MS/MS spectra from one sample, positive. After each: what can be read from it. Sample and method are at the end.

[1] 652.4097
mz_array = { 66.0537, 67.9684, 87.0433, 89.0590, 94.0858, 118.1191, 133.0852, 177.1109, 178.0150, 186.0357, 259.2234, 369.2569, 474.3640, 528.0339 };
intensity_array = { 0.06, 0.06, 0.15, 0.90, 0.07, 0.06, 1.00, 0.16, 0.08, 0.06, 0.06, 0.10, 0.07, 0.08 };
Likely HO-PEG14-OH, OCCOCCOCCOCCOCCOCCOCCOCCOCCOCCOCCOCCOCCOCCO (C28H58O15, [M+NH4]+). Class: Organooxygen compounds. Estimated probability 0.83. RT 4.2 min.
Ranked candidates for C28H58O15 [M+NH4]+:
- HO-PEG14-OH, OCCOCCOCCOCCOCCOCCOCCOCCOCCOCCOCCOCCOCCOCCO, p=83%
- not listed, p=17%
Assigned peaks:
- m/z 177.1109 C8H17O4+
- m/z 133.0852 C6H13O3+
- m/z 89.0590 C4H9O2+
- m/z 87.0433 C4H7O2+

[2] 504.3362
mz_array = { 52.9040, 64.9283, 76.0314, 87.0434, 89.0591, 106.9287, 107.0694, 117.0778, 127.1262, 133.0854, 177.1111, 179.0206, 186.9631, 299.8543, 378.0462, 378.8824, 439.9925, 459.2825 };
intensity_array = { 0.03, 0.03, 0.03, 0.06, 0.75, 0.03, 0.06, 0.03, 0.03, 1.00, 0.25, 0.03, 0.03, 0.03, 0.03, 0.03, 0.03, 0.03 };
[M+NH4]+ of C22H46O11; best candidate, uncertain: CCOCCOCCOCCOCCOCCOCCOCCOCCOCCOCCO. Class: Organooxygen compounds. Estimated probability 0.62. RT 3.6 min.
Ranked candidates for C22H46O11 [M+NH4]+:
- CCOCCOCCOCCOCCOCCOCCOCCOCCOCCOCCO, p=62%
- OCCOCCOCCOCCOCCCCOCCOCCOCCOCCOCCO, p=3%
- not listed, p=35%
Assigned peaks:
- m/z 177.1111 C8H17O4+
- m/z 133.0854 C6H13O3+
- m/z 107.0694 C4H11O3+
- m/z 89.0591 C4H9O2+
- m/z 87.0434 C4H7O2+

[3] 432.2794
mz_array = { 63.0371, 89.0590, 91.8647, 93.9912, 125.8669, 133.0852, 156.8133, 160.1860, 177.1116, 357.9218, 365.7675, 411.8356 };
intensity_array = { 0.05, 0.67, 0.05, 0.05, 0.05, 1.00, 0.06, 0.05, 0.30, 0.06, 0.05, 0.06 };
Likely Nonaethylene glycol, OCCOCCOCCOCCOCCOCCOCCOCCOCCO (C18H38O10, [M+NH4]+). Class: Organooxygen compounds. Estimated probability 0.84. RT 3.5 min.
Ranked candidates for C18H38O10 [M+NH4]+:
- Nonaethylene glycol, OCCOCCOCCOCCOCCOCCOCCOCCOCCO, p=84%
- not listed, p=16%
Assigned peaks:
- m/z 177.1116 C8H17O4+
- m/z 133.0852 C6H13O3+
- m/z 89.0590 C4H9O2+

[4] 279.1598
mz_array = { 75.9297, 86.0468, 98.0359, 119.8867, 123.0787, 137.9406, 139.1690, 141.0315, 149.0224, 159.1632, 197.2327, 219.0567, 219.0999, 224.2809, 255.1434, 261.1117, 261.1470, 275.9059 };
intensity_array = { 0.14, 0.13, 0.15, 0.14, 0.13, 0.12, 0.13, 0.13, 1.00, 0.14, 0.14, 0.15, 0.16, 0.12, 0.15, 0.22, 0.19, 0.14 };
Ion formula probably C16H23O4+. This scan alone may not settle the call. RT 5.1 min.

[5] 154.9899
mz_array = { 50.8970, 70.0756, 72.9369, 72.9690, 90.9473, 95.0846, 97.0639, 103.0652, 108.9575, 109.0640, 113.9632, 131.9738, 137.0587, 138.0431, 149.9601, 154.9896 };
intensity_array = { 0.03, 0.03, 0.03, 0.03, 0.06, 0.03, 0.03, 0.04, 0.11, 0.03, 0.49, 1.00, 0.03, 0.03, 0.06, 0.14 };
Likely inorganic or metal-containing ion. Estimated probability 0.80. RT 4.0 min.

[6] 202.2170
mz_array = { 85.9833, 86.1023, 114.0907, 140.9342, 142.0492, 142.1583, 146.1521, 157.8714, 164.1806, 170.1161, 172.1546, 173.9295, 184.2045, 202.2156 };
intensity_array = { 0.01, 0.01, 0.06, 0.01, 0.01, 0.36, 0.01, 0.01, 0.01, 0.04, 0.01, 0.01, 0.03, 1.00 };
Tentative formulas, best first: C12H28NO+ 0.57. If right, neutral C12H27NO, [M+H]+. If C12H28NO+: peaks explained: 184.2045 C12H26N+, 142.1583 C9H20N+. RT 5.0 min.

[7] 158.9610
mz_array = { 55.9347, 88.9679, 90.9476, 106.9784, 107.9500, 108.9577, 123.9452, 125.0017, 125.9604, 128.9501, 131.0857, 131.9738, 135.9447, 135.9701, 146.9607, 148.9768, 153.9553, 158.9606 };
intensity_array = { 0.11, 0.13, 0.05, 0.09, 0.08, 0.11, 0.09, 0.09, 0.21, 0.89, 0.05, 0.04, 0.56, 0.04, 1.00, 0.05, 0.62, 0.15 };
Likely inorganic or metal-containing ion. Estimated probability 0.80. RT 3.8 min.

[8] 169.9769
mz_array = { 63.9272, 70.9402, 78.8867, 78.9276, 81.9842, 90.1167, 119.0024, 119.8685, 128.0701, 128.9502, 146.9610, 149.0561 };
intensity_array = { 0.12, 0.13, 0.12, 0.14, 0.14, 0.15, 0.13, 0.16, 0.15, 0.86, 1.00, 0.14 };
Likely inorganic or metal-containing ion. This scan alone may not settle the call. Estimated probability 0.78. RT 4.5 min.

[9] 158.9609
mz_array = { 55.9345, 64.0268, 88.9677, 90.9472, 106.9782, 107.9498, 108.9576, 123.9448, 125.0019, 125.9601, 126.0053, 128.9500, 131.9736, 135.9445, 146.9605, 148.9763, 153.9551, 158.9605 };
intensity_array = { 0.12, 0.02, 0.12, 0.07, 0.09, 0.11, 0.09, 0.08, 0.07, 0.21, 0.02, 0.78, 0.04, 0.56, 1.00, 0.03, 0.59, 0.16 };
Likely inorganic or metal-containing ion. Estimated probability 0.80. RT 4.6 min.

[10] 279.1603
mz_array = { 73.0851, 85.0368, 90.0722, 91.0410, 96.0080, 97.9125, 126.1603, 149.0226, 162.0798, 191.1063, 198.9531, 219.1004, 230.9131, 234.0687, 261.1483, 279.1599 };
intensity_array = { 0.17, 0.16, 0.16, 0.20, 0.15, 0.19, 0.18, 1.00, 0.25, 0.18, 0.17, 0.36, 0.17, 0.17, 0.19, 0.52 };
Neutral losses: H2O to 261.1483. RT 3.4 min.

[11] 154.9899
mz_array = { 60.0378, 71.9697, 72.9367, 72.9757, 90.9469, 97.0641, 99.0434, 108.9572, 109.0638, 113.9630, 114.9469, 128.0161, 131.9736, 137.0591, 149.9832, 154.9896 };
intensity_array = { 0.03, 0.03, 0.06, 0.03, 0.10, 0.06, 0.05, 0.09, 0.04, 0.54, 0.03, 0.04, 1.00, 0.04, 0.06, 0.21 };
Likely inorganic or metal-containing ion. Estimated probability 0.80. RT 3.6 min.

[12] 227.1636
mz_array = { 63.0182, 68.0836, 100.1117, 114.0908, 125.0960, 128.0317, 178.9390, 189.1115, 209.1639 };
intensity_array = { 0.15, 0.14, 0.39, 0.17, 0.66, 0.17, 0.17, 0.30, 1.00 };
Ion formula probably C13H23O3+. The call may need more than this one scan. RT 4.4 min.

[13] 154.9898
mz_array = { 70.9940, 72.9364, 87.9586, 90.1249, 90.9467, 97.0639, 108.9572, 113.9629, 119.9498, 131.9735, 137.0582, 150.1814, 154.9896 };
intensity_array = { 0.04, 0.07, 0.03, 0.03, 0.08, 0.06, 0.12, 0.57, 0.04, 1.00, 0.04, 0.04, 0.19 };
Likely inorganic or metal-containing ion. Estimated probability 0.80. RT 4.7 min.

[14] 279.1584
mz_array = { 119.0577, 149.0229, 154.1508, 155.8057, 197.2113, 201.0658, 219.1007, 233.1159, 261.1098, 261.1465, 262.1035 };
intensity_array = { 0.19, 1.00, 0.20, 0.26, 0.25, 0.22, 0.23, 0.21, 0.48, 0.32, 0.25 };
Likely formula C16H22O4 ([M+H]+, ion C16H23O4+). RT 4.2 min.

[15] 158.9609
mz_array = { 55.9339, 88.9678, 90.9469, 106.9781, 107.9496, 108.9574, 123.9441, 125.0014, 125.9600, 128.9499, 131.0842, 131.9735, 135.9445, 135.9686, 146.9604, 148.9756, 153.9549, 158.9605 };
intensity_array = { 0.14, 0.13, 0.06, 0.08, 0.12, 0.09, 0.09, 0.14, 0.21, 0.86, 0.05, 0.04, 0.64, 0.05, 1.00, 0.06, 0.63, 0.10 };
Likely inorganic or metal-containing ion. Estimated probability 0.80. RT 5.0 min.

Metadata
Source given for the study: environmental samples
Mass spectrometer: Q Exactive
Material: deep seawater dissolved organic matter
Setting: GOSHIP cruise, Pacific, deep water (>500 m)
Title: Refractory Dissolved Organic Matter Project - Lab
